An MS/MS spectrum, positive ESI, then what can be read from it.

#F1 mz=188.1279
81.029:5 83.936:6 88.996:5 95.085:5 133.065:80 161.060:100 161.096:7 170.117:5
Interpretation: Ion formula probably C9H18NO3+. Some main peaks are unassigned, so the spectrum may be mixed. Retention 151 s.

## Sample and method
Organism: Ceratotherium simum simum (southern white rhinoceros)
MS platform: Q Exactive
Preparation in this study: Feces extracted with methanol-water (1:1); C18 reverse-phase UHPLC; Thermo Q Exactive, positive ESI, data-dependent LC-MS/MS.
Extract: methanol-water (1:1)
Method: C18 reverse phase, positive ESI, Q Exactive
Health: healthy
Sex: male
Material: feces
Title: SD Zoo - Rhino fecal samples 2019
